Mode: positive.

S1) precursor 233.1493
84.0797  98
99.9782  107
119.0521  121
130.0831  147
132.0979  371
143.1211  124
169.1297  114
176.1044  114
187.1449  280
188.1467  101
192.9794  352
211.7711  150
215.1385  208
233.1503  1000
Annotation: Precursor loses H2O to 215.1385. No confident formula. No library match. Retention time: 1.3 min.

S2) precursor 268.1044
110.0698  29
117.0503  28
120.0780  175
121.0822  23
130.0478  25
152.0556  1000 "C5H6N5O+"
153.0586  63
164.0827  22
189.1200  26
249.1240  44
262.1468  23
268.1057  29 "C10H14N5O4+ precursor"
Annotation: C10H14N5O4+; most likely C10H13N5O4 as [M+H]+. No structure assigned. This scan alone may not settle the call. Retention time: 1.4 min.
Possible structures for C10H13N5O4 [M+H]+ (probability): 2'-Deoxyguanosine, N=c1nc(O)c2ncn(C3CC(O)C(CO)O3)c2[nH]1, p=0.09; Nc1nc(=O)c2ncn(C3OC(CO)CC3O)c2[nH]1, p=0.05; 8-Oxo-2-deoxyadenosine, Nc1ncnc2c1[nH]c(=O)n2C1CC(O)C(CO)O1, p=0.03; something else, p=0.83

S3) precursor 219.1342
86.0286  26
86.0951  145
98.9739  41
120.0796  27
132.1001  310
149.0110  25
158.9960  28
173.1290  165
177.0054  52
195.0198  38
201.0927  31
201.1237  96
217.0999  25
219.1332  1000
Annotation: Ion formula C9H19N2O4+; adduct and structure open. Retention time: 1.3 min.

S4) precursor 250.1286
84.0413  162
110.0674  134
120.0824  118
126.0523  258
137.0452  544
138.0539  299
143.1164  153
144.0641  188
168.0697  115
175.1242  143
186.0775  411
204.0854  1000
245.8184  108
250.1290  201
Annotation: C10H20NO6+; most likely C10H19NO6 as [M+H]+. No structure assigned. Retention time: 1.4 min.

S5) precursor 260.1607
84.0401  128
86.0939  136
102.0458  93
129.0663  141
129.1062  98
147.1125  242 "C6H15N2O2+"
172.1034  104
173.1311  128
195.0197  128
196.1479  125
197.1214  114
242.1491  1000 "C11H20N3O3+ (loss of H2O)"
243.1382  231
260.1627  426
Annotation: Tentative composition C11H22N3O4+. Likely class: Carboxylic acids and derivatives. Retention time: 1.3 min.
Possible structures for C11H21N3O4 [M+H]+ (probability): Hydroxyprolyl-Lysine, NCCCCC(NC(=O)C1CC(O)CN1)C(=O)O, p=0.22; NCCCCC(C=O)NC(=O)C(N)CCC(=O)O, p=0.07; Gln-Leu, CC(C)CC(NC(=O)C(N)CCC(N)=O)C(=O)O, p=0.07; something else, p=0.64

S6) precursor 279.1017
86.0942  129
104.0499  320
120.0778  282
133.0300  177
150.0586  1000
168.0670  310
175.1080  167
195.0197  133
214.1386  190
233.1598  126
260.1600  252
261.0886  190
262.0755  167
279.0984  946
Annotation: Ion formula C10H19N2O5S+; adduct and structure open. This scan alone may not settle the call. Retention time: 1.3 min.

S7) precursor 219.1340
86.0906  48
110.0713  33
118.0873  38
132.1016  486 "C6H14NO2+ (loss of C3H5NO2)"
136.0795  31
143.1124  37
146.0594  40
149.0141  53
173.1279  312 "C8H17N2O2+ (loss of CH2O2)"
175.0848  31
176.9977  38
195.0176  61
201.1216  68 "C9H17N2O3+ (loss of H2O)"
219.1327  1000 "C9H19N2O4+ precursor"
Annotation: [M+H]+ of C9H18N2O4; a weak lead is Serylleucine, CC(C)CC(NC(=O)C(N)CO)C(=O)O or something close to it. Retention time: 1.3 min.
Possible structures for C9H18N2O4 [M+H]+ (probability): Serylleucine, CC(C)CC(NC(=O)C(N)CO)C(=O)O, p=0.44; CC(C)CC(NC(=O)C(O)CN)C(=O)O, p=0.04; something else, p=0.52

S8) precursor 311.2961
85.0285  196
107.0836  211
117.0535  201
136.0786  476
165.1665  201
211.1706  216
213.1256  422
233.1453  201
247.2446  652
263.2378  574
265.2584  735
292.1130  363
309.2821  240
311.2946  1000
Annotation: Ion formula C20H39O2+; adduct and structure open. This scan alone may not settle the call. Much of the strong signal is not assigned to this ion. Retention time: 1.4 min.

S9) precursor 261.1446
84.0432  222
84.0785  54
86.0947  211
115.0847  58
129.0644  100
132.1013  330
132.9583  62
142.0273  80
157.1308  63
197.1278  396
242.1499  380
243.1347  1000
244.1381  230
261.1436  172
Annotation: Ion formula C11H21N2O5+; adduct and structure open. This scan alone may not settle the call. Retention time: 1.5 min.

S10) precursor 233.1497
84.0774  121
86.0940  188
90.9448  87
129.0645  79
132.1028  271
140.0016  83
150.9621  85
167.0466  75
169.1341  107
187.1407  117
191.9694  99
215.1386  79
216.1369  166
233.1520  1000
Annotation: Precursor loses H2O to 215.1386. No confident formula. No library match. Retention time: 1.4 min.

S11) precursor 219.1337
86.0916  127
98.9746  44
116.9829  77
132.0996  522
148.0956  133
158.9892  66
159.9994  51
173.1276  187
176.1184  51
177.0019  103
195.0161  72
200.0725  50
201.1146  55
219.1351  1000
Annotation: Precursor loses CH2O2 to 173.1276. Small ions: 173.1276 C8H17N2O2+, 148.0956 C6H14NO3+. No confident formula. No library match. Retention time: 1.3 min.

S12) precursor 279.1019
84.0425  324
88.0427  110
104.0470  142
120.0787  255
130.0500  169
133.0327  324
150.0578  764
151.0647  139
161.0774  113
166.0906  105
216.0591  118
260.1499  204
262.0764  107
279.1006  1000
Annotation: Ion formula C10H19N2O5S+; adduct and structure open. This scan alone may not settle the call. Retention time: 1.3 min.

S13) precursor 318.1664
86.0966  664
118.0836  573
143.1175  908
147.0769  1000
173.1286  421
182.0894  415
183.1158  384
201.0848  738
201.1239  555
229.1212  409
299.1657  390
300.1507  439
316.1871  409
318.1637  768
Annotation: Ion formula C13H24N3O6+; adduct and structure open. This scan alone may not settle the call. Retention time: 1.4 min.

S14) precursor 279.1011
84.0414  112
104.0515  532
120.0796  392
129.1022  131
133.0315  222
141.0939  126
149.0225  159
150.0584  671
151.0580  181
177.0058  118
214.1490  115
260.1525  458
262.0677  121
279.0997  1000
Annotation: [M+H]+ of C10H18N2O5S; a weak lead is gamma-Glutamylmethionine, CSCCC(NC(=O)CCC(N)C(=O)O)C(=O)O or something close to it. Retention time: 1.3 min.

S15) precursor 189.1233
86.0944  365
88.0374  21
118.0878  55
129.1005  28
132.1010  525 "C6H14NO2+ (loss of C2H3NO)"
143.1170  934 "C7H15N2O+ (loss of CH2O2)"
144.1192  28
171.1124  94 "C8H15N2O2+ (loss of H2O)"
189.1235  1000 "C8H17N2O3+ precursor"
Annotation: [M+H]+ of C8H16N2O3; probably Gly-Leu, CC(C)CC(NC(=O)CN)C(=O)O or a near isomer. Likely class: Carboxylic acids and derivatives. This scan alone may not settle the call. Retention time: 1.4 min.
Possible structures for C8H16N2O3 [M+H]+ (probability): Gly-Leu, CC(C)CC(NC(=O)CN)C(=O)O, p=0.76; Gly-Ile, CCC(C)C(NC(=O)CN)C(=O)O, p=0.03; something else, p=0.21

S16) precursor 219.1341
86.0938  129
98.9732  62
128.1085  31
132.1007  323 "C6H14NO2+ (loss of C3H5NO2)"
134.9955  30
159.9980  29
161.0289  30
173.1285  240 "C8H17N2O2+ (loss of CH2O2)"
186.1080  29
195.0223  87
201.0057  29
201.0605  29
201.1226  110 "C9H17N2O3+ (loss of H2O)"
219.1337  1000 "C9H19N2O4+ precursor"
Annotation: [M+H]+ of C9H18N2O4; a weak lead is Serylleucine, CC(C)CC(NC(=O)C(N)CO)C(=O)O or something close to it. Retention time: 1.3 min.
Possible structures for C9H18N2O4 [M+H]+ (probability): Serylleucine, CC(C)CC(NC(=O)C(N)CO)C(=O)O, p=0.34; CC(C)CC(NC(=O)C(O)CN)C(=O)O, p=0.08; something else, p=0.58

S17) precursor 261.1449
84.0409  167
86.0942  273
102.0544  80 "C4H8NO2+"
129.0647  82 "C5H9N2O2+"
129.0993  44
132.1004  160 "C6H14NO2+"
175.1157  55
177.0093  68
197.1275  442 "C10H17N2O2+ (loss of CH2O2 + H2O)"
225.1252  41
242.1499  225
243.1330  1000 "C11H19N2O4+ (loss of H2O)"
244.1371  107
261.1462  157 "C11H21N2O5+ precursor"
Annotation: C11H21N2O5+; most likely C11H20N2O5 as [M+H]+. No structure assigned. This scan alone may not settle the call. Retention time: 1.5 min.

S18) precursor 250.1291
84.0458  138
108.0382  70
126.0536  1000 "C6H8NO2+"
130.0867  118
136.0610  88
137.0448  514 "C4H9O5+"
138.0550  182 "C7H8NO2+"
144.0620  149
150.0545  72 "C8H8NO2+"
158.0856  79
186.0718  245
204.0889  475
205.0881  72
245.8229  107
Annotation: Tentatively CCOC1OC(CO)C(O)C(O)C1NC(C)=O (C10H19NO6, [M+H]+). This scan alone may not settle the call. Retention time: 1.4 min.
Possible structures for C10H19NO6 [M+H]+ (probability): CCOC1OC(CO)C(O)C(O)C1NC(C)=O, p=0.55; something else, p=0.45

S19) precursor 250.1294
84.0770  77
126.0523  464
137.0442  414 "C4H9O5+"
138.0542  337 "C7H8NO2+"
144.0677  439
186.0757  292 "C8H12NO4+ (loss of C2H8O2)"
187.1138  110
189.1241  82
204.0850  1000 "C8H14NO5+ (loss of C2H6O)"
205.0870  115
205.1803  87
206.0872  100
209.0257  117
240.1507  105
Annotation: Tentatively CCOC1OC(CO)C(O)C(O)C1NC(C)=O (C10H19NO6, [M+H]+). Likely class: Organooxygen compounds. This scan alone may not settle the call. Retention time: 1.4 min.
Possible structures for C10H19NO6 [M+H]+ (probability): CCOC1OC(CO)C(O)C(O)C1NC(C)=O, p=0.60; COC1OC(CO)C(O)C(OC)C1NC(C)=O, p=0.03; something else, p=0.37

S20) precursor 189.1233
75.0529  44
86.0940  244
118.0838  65
119.0865  21
120.9784  20
132.1010  507 "C6H14NO2+ (loss of C2H3NO)"
133.1044  24
143.0125  25
143.1165  527 "C7H15N2O+ (loss of CH2O2)"
144.0823  23
144.1203  22
162.0052  20
171.1133  93
189.1228  1000 "C8H17N2O3+ precursor"
Annotation: [M+H]+ of C8H16N2O3; probably Gly-Leu, CC(C)CC(NC(=O)CN)C(=O)O or a near isomer. This scan alone may not settle the call. Retention time: 1.3 min.
Possible structures for C8H16N2O3 [M+H]+ (probability): Gly-Leu, CC(C)CC(NC(=O)CN)C(=O)O, p=0.76; Gly-Ile, CCC(C)C(NC(=O)CN)C(=O)O, p=0.03; something else, p=0.21

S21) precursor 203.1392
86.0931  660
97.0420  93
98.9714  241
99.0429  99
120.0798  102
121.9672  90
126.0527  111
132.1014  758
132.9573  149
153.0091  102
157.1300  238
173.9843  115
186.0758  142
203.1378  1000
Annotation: Ion formula C9H19N2O3+; adduct and structure open. Retention time: 1.4 min.

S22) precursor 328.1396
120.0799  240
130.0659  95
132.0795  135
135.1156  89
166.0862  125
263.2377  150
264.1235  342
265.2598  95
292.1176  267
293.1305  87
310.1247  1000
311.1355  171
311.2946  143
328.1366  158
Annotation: Ion formula C15H22NO7+; adduct and structure open. Retention time: 1.4 min.

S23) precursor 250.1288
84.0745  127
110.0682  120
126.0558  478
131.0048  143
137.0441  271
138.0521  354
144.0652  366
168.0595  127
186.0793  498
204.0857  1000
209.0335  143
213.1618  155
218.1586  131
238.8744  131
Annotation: Tentative composition C10H20NO6+. Retention time: 1.5 min.

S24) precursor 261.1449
84.0425  213
84.0788  80
86.0940  190
129.0643  152 "C5H9N2O2+"
130.0870  56
132.1003  177
142.0304  64
147.1127  69 "C6H15N2O2+"
169.1308  59
197.1291  318
225.1234  53 "C11H17N2O3+ (loss of 2 H2O)"
242.1500  212
243.1328  1000 "C11H19N2O4+ (loss of H2O)"
261.1450  151 "C11H21N2O5+ precursor"
Annotation: C11H21N2O5+; most likely C11H20N2O5 as [M+H]+. No structure assigned. This scan alone may not settle the call. Retention time: 1.5 min.
Possible structures for C11H20N2O5 [M+H]+ (probability): gamma-Glutamylleucine, CC(C)CC(NC(=O)CCC(N)C(=O)O)C(=O)O, p=0.38; something else, p=0.62

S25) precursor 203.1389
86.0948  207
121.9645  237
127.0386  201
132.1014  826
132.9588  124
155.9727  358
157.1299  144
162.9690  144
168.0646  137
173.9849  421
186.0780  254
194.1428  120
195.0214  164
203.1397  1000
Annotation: Small ions: 132.1014 C6H14NO2+. No confident formula. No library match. Retention time: 1.4 min.

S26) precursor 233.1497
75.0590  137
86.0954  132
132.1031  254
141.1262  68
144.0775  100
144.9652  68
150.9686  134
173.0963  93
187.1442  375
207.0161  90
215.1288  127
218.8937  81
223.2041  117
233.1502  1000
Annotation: Precursor loses CH2O2 to 187.1442. Small ions: 86.0954 C5H12N+. No confident formula. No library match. Retention time: 1.3 min.

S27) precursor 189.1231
84.0789  15
86.0938  258
118.0831  23
130.0878  22
132.0348  14
132.1005  556 "C6H14NO2+ (loss of C2H3NO)"
143.1171  656 "C7H15N2O+ (loss of CH2O2)"
143.9967  14
144.1018  15
144.1195  59
147.1112  21
171.1109  105
186.1188  15
189.1232  1000 "C8H17N2O3+ precursor"
Annotation: Ion formula C8H17N2O3+; adduct and structure open. This scan alone may not settle the call. Retention time: 1.5 min.

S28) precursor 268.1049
117.0523  22
120.0798  239 "C8H10N+"
121.0833  51
135.0301  48 "C5H3N4O+"
152.0555  1000 "C5H6N5O+"
153.0566  141
154.0595  22
204.0874  23
Annotation: Tentatively 2'-Deoxyguanosine, N=c1nc(O)c2ncn(C3CC(O)C(CO)O3)c2[nH]1 (C10H13N5O4, [M+H]+). Retention time: 1.4 min.
Possible structures for C10H13N5O4 [M+H]+ (probability): 2'-Deoxyguanosine, N=c1nc(O)c2ncn(C3CC(O)C(CO)O3)c2[nH]1, p=0.59; Nc1nc(=O)c2ncn(C3OC(CO)CC3O)c2[nH]1, p=0.04; something else, p=0.37

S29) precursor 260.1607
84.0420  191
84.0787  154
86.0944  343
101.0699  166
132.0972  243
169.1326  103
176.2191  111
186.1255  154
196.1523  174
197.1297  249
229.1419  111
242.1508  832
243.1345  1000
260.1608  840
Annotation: Ion formula C11H22N3O4+; adduct and structure open. This scan alone may not settle the call. Retention time: 1.3 min.

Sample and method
Sample origin: Mus musculus
Instrument: maXis
Preparation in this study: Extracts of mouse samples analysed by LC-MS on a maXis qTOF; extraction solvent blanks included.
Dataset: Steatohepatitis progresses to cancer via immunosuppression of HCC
